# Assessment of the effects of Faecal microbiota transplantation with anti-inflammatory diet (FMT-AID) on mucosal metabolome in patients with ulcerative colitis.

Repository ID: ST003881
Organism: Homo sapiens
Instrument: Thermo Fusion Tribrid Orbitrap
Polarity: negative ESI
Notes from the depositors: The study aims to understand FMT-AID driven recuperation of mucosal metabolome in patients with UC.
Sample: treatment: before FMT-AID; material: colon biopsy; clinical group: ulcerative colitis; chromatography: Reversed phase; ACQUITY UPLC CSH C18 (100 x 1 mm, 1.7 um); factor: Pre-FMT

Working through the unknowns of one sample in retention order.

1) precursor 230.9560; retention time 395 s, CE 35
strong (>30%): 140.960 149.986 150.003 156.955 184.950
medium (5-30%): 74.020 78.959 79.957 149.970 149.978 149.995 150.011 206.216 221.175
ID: Reads as inorganic or metal-containing ion.

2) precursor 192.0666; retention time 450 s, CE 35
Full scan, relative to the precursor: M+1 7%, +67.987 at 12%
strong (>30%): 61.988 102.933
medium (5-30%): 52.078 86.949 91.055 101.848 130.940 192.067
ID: Ion formula C10H10NO3-; adduct and structure open. Some main peaks are unassigned, so the spectrum may be mixed.

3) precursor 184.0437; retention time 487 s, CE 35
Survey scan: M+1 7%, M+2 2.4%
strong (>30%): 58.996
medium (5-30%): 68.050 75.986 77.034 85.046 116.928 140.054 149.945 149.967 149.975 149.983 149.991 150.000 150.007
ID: Best ion formula, uncertain: C8H10NO2S-. This scan alone may not settle the call.
Peaks:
- 58.996 C2H3S-
- 68.050 C4H6N-
- 75.986 CH2NOS-
- 140.054 C7H10NS-

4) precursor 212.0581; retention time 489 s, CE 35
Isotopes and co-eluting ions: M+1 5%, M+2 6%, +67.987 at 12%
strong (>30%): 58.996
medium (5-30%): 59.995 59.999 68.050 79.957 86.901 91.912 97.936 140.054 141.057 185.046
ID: C9H11N2O2S-; most likely C9H12N2O2S as [M-H]-. No structure assigned. Class: Carboxylic acids and derivatives. The selected precursor is its M+1 isotope peak.

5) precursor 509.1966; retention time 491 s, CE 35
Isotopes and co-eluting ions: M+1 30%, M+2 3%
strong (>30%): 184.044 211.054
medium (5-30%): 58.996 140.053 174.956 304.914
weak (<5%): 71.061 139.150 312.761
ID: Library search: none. Formula candidates: C24H33N2O8S- 0.58. Top candidate: [M-H]- of C24H34N2O8S. Under C24H33N2O8S-: assigned ions: 184.044 C8H10NO2S-, 174.956 CH3O8S-, 140.053 C7H10NS-, 71.061 C3H7N2-, 58.996 C2H3S-.

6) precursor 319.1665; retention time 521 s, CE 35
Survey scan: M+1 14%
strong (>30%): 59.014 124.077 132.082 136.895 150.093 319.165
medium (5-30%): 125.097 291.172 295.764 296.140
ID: Best ion formula, uncertain: C17H23N2O4-.
Peaks:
- 59.014 C2H3O2-
- 124.077 C7H10NO-
- 125.097 C8H13O-
- 132.082 C9H10N-
- 150.093 C9H12NO-
- 291.172 C16H23N2O3-
- 319.165 precursor

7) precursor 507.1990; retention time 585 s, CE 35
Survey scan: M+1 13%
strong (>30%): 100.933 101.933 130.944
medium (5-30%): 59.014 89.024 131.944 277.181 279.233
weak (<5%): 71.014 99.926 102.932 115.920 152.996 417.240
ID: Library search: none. No formula scored well.

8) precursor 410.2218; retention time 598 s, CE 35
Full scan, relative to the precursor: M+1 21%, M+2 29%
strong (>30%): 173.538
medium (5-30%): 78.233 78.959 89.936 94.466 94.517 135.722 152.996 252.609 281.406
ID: Best ion formula, uncertain: C21H33ClN3O3-. Another ion of the same compound would help confirm this. Some main peaks are unassigned, so the spectrum may be mixed.

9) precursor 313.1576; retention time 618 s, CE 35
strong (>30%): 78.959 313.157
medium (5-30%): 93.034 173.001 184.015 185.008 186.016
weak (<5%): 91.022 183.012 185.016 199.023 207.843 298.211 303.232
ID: Tentatively decyl phenyl hydrogen phosphate, CCCCCCCCCCOP(=O)(O)Oc1ccccc1 or a related isomer (C16H27O4P, [M-H]-). The spectrum may be mixed.
Candidates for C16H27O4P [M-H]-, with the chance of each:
- decyl phenyl hydrogen phosphate, CCCCCCCCCCOP(=O)(O)Oc1ccccc1 0.29
- 8-methylnonyl phenyl hydrogen phosphate, CC(C)CCCCCCCOP(=O)(O)Oc1ccccc1 0.29
- none of these 0.42
Peaks:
- 78.959 O3P-
- 93.034 C6H5O-
- 173.001 C6H6O4P-
- 313.157 precursor

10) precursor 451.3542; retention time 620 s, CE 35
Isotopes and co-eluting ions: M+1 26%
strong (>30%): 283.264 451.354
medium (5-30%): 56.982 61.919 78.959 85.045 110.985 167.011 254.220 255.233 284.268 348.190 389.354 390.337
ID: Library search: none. Formula candidates: C26H47N2O4- 0.66. Top candidate: [M-H]- of C26H48N2O4. Under C26H47N2O4-: main product ions: 390.337 C25H44NO2-, 389.354 C25H45N2O-, 283.264 C18H35O2-, 255.233 C16H31O2-.

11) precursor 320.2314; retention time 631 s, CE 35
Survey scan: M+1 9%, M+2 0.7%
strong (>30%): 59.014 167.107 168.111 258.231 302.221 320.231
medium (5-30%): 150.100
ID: A weak lead: FA 20:4;O, C20H32O3, [M-H]-. The selected precursor is its M+1 isotope peak.

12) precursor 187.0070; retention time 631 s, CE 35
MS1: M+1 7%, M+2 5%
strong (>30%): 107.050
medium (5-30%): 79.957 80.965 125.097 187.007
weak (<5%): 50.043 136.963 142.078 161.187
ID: [M-H]- of C7H8O4S, probably p-Cresol sulfate, Cc1ccc(OS(=O)(=O)O)cc1.
Candidates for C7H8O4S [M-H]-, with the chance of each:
- p-Cresol sulfate, Cc1ccc(OS(=O)(=O)O)cc1 0.73
- o-cresol sulfate, Cc1ccccc1OS(=O)(=O)O 0.05
- none of these 0.22
Peaks:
- 80.965 HO3S-
- 107.050 C7H7O- from *Oc1ccc(C)cc1
- 187.007 precursor

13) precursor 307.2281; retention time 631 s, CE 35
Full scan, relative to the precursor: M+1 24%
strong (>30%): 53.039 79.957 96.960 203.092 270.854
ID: Best ion formula, uncertain: C19H31O3-. This scan alone may not settle the call. Some main peaks are unassigned, so the spectrum may be mixed.

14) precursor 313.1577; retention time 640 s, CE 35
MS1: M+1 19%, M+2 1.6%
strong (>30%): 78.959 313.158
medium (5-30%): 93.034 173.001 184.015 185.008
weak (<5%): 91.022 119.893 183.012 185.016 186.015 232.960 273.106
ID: Tentatively decyl phenyl hydrogen phosphate, CCCCCCCCCCOP(=O)(O)Oc1ccccc1 or a related isomer (C16H27O4P, [M-H]-).
Candidates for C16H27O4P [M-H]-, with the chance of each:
- decyl phenyl hydrogen phosphate, CCCCCCCCCCOP(=O)(O)Oc1ccccc1 0.29
- 8-methylnonyl phenyl hydrogen phosphate, CC(C)CCCCCCCOP(=O)(O)Oc1ccccc1 0.29
- none of these 0.42
Peaks:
- 78.959 O3P-
- 93.034 C6H5O-
- 173.001 C6H6O4P-
- 313.158 precursor

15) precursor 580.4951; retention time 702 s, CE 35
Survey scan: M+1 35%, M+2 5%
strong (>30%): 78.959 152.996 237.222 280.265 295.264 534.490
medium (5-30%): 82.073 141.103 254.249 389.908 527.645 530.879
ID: Ion formula C35H66NO5-; adduct and structure open.
